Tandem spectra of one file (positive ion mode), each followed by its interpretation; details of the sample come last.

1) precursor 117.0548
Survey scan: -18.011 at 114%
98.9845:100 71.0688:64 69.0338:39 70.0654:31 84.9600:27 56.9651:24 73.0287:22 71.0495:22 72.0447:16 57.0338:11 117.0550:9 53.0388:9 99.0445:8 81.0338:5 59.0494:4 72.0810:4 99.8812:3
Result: Neutral losses: CH2O2 to 71.0495, C2H4O2 to 57.0338. Small ions: 99.0445 C5H7O2+, 73.0287 C3H5O2+, 72.0447 C3H6NO+, 71.0495 C4H7O+, 69.0338 C4H5O+, 57.0338 C3H5O+, 53.0388 C4H5+. Eluted at 1.7 min. Energy setting: 35.

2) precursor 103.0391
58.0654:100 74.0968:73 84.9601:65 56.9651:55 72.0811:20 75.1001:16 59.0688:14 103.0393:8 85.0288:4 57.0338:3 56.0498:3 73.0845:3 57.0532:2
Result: Tentative composition C4H7O3+. This spectrum alone may not be enough to confirm it. The spectrum may be mixed. Eluted at 1.7 min. Energy setting: 35.

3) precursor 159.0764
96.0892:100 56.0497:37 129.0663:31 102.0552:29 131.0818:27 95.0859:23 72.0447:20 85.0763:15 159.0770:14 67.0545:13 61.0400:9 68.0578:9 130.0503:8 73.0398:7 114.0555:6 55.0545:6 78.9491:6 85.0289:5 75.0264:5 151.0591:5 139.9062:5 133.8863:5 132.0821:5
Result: Tentative composition C6H11N2O3+. The spectrum may be mixed. Eluted at 1.8 min. Energy setting: 35.
Peaks:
159.0770: C6H11N2O3+ precursor
131.0818: C5H11N2O2+ (CO lost)
130.0503: C5H8NO3+ (CH3N lost)
129.0663: C5H9N2O2+ (CH2O lost)
114.0555: C5H8NO2+ (CH3NO lost)
102.0552: C4H8NO2+ (C2H3NO lost)
85.0763: C4H9N2+ (C2H2O3 lost)
85.0289: C4H5O2+ (C2H6N2O lost)
73.0398: C2H5N2O+ (C4H6O2 lost)
72.0447: C3H6NO+ (C3H5NO2 lost)
67.0545: C5H7+ (CH4N2O3 lost)
56.0497: C3H6N+
55.0545: C4H7+
Chance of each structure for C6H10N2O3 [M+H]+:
2-(2-oxopiperazin-1-yl)acetic acid, O=C(O)CN1CCNCC1=O (0.04)
6-(hydroxymethyl)-1-methylpiperazine-2,5-dione, CN1C(=O)CNC(=O)C1CO (0.04)
O=C(O)CN1CCN=C1CO (in silico) (0.03)
not listed (0.89)

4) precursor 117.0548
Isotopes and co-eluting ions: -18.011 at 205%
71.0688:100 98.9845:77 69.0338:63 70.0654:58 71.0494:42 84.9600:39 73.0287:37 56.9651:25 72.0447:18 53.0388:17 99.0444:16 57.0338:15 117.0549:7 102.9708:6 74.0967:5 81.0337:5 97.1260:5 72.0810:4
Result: Neutral losses: H2O to 99.0444, CH2O2 to 71.0494, C2H4O2 to 57.0338, CH2O2 + H2O to 53.0388. Small ions: 99.0444 C5H7O2+, 73.0287 C3H5O2+, 72.0447 C3H6NO+, 71.0494 C4H7O+, 69.0338 C4H5O+, 57.0338 C3H5O+, 53.0388 C4H5+. Eluted at 1.8 min. Energy setting: 35.

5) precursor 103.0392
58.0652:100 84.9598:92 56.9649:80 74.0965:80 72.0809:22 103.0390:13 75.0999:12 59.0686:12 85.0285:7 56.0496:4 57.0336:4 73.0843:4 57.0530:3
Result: Tentative composition C4H7O3+. This spectrum alone may not be enough to confirm it. The spectrum may be mixed. Eluted at 1.8 min. Energy setting: 35.

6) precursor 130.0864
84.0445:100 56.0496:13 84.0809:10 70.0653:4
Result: [M+H]+ of C6H11NO2; best candidate, uncertain: Pipecolic acid, O=C(O)C1CCCCN1. Class: Carboxylic acids and derivatives. The spectrum may be mixed. Eluted at 1.8 min. Energy setting: 35.
Peaks:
84.0809: C5H10N+ (CH2O2 lost)
84.0445: C4H6NO+ (C2H6O lost)
56.0496: C3H6N+ (C3H6O2 lost)
Chance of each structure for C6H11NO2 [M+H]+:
Pipecolic acid, O=C(O)C1CCCCN1 (0.65)
not listed (0.35)

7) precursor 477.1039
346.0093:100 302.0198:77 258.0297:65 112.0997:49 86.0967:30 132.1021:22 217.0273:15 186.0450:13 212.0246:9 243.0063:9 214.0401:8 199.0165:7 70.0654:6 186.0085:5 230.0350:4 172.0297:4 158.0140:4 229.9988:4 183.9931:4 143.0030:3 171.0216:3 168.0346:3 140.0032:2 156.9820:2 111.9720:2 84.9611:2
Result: Small ions: 132.1021 C6H14NO2+, 86.0967 C5H12N+, 70.0654 C4H8N+. Eluted at 1.8 min. Energy setting: 35.

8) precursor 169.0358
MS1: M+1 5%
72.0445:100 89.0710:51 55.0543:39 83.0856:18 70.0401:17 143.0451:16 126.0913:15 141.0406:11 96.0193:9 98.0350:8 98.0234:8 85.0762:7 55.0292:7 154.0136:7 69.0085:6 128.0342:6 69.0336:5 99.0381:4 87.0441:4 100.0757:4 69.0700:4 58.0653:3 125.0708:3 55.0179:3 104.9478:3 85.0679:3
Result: Ion formula C5H5N4O3+; adduct and structure open. A better scan would help confirm this. Much of the strong signal is not assigned to this ion. Eluted at 1.8 min. Energy setting: 35.

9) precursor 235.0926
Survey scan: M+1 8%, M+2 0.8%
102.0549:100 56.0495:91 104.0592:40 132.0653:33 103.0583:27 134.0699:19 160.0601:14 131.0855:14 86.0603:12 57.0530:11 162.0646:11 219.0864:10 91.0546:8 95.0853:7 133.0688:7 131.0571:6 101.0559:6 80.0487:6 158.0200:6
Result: [M+H]+ of C8H14N2O6; best candidate, uncertain: Ethylenediaminetriacetic acid, O=C(O)CNCCN(CC(=O)O)CC(=O)O. Class: Carboxylic acids and derivatives. Eluted at 1.8 min. Energy setting: 35.
Peaks:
160.0601: C6H10NO4+ (C2H5NO2 lost)
132.0653: C5H10NO3+
102.0549: C4H8NO2+
95.0853: C7H11+
91.0546: C7H7+
86.0603: C4H8NO+
80.0487: C5H6N+
56.0495: C3H6N+
Chance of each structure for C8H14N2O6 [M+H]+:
Ethylenediaminetriacetic acid, O=C(O)CNCCN(CC(=O)O)CC(=O)O (0.60)
not listed (0.40)

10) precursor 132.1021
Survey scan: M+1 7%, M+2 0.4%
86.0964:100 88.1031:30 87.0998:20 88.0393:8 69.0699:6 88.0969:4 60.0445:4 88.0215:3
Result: Tentatively Isoleucine, CCC(C)C(N)C(=O)O or a related isomer (C6H13NO2, [M+H]+). Class: Carboxylic acids and derivatives. Eluted at 1.8 min. Energy setting: 35.
Peaks:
88.0393: C3H6NO2+ (C3H8 lost)
86.0964: C5H12N+ (CH2O2 lost)
69.0699: C5H9+ (CH5NO2 lost)
Chance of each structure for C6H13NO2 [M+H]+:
Isoleucine, CCC(C)C(N)C(=O)O (0.59)
Leucine, CC(C)CC(N)C(=O)O (0.07)
not listed (0.34)

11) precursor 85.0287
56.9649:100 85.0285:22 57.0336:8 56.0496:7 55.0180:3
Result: Ion formula C4H5O2+; adduct and structure open. May be an in-source fragment. Much of the strong signal is not assigned to this ion. The spectrum may be mixed. Eluted at 1.8 min. Energy setting: 35.

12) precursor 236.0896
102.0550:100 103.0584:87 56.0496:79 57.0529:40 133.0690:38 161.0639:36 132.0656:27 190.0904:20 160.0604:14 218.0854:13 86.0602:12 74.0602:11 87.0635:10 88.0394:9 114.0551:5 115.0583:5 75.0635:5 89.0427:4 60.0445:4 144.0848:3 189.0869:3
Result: Tentative composition C10H15NNaO4+. This ion alone may not settle the call. The spectrum may be mixed. Eluted at 1.8 min. Energy setting: 35.

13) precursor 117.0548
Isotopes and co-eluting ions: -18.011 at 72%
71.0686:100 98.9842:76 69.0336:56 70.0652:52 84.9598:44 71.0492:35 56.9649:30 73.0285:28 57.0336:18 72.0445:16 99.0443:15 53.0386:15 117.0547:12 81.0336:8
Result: Neutral losses: H2O to 99.0443, CH2O2 to 71.0492, C2H4O2 to 57.0336, CH2O2 + H2O to 53.0386. Small ions: 99.0443 C5H7O2+, 73.0285 C3H5O2+, 72.0445 C3H6NO+, 71.0492 C4H7O+, 69.0336 C4H5O+, 57.0336 C3H5O+, 53.0386 C4H5+. Eluted at 1.8 min. Energy setting: 35.

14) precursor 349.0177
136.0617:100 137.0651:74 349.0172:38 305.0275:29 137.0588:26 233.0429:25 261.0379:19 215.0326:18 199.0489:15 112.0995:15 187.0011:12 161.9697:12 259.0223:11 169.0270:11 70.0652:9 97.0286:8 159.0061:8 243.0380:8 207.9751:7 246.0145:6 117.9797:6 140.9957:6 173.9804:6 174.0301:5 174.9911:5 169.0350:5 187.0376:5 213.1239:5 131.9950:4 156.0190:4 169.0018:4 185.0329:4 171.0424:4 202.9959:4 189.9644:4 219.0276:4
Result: Neutral losses: CO2 to 305.0275. Small ions: 136.0617 C5H6N5+, 97.0286 C5H5O2+, 70.0652 C4H8N+. Eluted at 1.8 min. Energy setting: 35.

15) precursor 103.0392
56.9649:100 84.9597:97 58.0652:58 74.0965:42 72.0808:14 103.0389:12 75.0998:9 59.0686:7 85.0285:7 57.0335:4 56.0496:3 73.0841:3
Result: Tentative composition C4H7O3+. This spectrum alone may not be enough to confirm it. Much of the strong signal is not assigned to this ion. The spectrum may be mixed. Eluted at 1.9 min. Energy setting: 35.

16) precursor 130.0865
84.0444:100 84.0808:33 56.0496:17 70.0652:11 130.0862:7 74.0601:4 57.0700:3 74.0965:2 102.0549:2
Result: [M+H]+ of C6H11NO2; best candidate, uncertain: Pipecolic acid, O=C(O)C1CCCCN1. Class: Carboxylic acids and derivatives. The spectrum may be mixed. Eluted at 1.9 min. Energy setting: 35.
Peaks:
130.0862: C6H12NO2+ precursor
84.0808: C5H10N+ (CH2O2 lost)
84.0444: C4H6NO+ (C2H6O lost)
70.0652: C4H8N+ (C2H4O2 lost)
56.0496: C3H6N+ (C3H6O2 lost)
Chance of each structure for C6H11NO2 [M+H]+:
Pipecolic acid, O=C(O)C1CCCCN1 (0.68)
not listed (0.32)

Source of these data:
MS platform: Thermo Orbitrap ID-X tribrid
Run type: pooled QC
Sample: material: Blood (plasma); chromatography: Reversed phase; Thermo Accucore C18 (100 2.1mm, 2.6um)
Project: Metabolomics of COVID patients
